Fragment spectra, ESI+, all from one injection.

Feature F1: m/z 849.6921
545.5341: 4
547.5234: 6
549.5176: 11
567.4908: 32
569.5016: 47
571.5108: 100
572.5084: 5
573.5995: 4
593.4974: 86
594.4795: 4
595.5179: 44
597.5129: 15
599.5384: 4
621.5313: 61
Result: Tentative composition C53H94NaO6+. A better scan would help confirm this. Retention 26.9 min.

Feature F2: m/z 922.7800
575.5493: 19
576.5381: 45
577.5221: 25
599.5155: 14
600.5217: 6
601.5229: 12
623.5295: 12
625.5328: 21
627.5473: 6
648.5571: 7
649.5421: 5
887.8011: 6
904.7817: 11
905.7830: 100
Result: Tentative composition C59H104NO6+. Likely class: Glycerolipids. A better scan would help confirm this. Estimated probability 0.88. Retention 27.0 min.
Peaks: m/z 577.5221 C40H67NO+•; m/z 601.5229 C42H67NO+•; m/z 648.5571 C40H74NO5+; m/z 905.7830 C59H103NO5+•

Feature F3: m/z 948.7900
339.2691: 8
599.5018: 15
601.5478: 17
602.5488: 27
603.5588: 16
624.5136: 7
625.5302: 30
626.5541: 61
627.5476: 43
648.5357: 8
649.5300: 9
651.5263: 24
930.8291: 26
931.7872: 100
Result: Ion formula C61H104NO6+; adduct and structure open. The selected precursor is its M+2 isotope peak. Retention 27.0 min.

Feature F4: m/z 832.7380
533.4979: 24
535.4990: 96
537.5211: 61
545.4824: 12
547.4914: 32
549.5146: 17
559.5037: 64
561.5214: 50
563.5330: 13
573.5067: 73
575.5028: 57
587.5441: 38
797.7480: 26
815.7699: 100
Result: Tentative composition C52H98NO6+. Retention 27.1 min.

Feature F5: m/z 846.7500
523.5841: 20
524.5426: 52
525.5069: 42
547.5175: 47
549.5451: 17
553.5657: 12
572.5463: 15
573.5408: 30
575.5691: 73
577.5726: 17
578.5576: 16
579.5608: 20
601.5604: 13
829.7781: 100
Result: Ion formula C53H100NO6+; adduct and structure open. A better scan would help confirm this. Retention 27.1 min.

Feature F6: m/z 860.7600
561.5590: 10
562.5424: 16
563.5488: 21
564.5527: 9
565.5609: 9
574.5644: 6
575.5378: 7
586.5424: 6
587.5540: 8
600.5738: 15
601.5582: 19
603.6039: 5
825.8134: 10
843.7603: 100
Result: Tentative composition C54H100NO6+. The selected precursor is its M+2 isotope peak. Retention 27.1 min.

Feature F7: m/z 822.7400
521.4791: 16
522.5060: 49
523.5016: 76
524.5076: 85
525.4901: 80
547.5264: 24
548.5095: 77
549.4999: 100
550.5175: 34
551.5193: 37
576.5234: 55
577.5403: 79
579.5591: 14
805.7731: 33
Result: Tentative composition C51H98NO6+. The selected precursor is its M+2 isotope peak. Retention 27.2 min.

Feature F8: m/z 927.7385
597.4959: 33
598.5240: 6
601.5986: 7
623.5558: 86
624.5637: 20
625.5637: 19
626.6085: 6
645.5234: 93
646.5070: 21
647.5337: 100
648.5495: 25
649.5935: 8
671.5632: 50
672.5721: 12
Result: Ion formula C59H100NaO6+; adduct and structure open. A better scan would help confirm this. Retention 27.2 min.

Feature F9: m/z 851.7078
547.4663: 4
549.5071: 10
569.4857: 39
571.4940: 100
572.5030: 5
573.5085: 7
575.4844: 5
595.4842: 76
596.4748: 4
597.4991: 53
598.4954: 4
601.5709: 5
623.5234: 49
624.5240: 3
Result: Ion formula C53H96NaO6+; adduct and structure open. A better scan would help confirm this. Retention 27.2 min.

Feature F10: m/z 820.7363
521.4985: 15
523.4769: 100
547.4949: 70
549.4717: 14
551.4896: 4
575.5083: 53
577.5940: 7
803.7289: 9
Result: Ion formula C51H98NO6+; adduct and structure open. Retention 27.3 min.

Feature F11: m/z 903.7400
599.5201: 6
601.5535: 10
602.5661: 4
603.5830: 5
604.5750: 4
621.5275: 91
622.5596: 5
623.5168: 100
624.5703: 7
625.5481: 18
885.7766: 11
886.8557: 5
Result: Ion formula C57H100NaO6+; adduct and structure open. A better scan would help confirm this. Retention 27.3 min.

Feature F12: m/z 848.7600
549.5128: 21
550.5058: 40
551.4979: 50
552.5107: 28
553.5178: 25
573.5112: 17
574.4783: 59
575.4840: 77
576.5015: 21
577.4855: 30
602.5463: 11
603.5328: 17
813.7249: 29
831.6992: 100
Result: Tentative composition C53H100NO6+. The selected precursor is its M+2 isotope peak. Retention 27.4 min.

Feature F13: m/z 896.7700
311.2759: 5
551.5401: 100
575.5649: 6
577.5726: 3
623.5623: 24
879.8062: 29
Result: Tentative composition C57H102NO6+. Retention 27.5 min.
Peaks: m/z 551.5401 C36H71O3+; m/z 623.5623 C39H75O5+

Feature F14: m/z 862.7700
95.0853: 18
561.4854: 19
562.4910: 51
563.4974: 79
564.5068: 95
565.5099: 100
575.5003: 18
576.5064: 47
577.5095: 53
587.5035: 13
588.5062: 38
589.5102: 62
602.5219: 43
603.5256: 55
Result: Fragments with one fitting formula: 95.0853 C7H11+. Retention 27.5 min.

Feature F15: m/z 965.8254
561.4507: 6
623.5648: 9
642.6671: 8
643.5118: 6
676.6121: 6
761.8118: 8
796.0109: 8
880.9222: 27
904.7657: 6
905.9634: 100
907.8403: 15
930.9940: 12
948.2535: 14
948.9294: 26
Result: Tentative composition C61H109N2O6+. This ion alone may not settle the call. Some main peaks are unassigned, so the spectrum may be mixed. Retention 27.6 min.

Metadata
Sample origin: Homo sapiens
MS platform: LTQ Velos ETD
Method: LC-MS/MS lipidomics positive mode
Material: blood plasma
Clinical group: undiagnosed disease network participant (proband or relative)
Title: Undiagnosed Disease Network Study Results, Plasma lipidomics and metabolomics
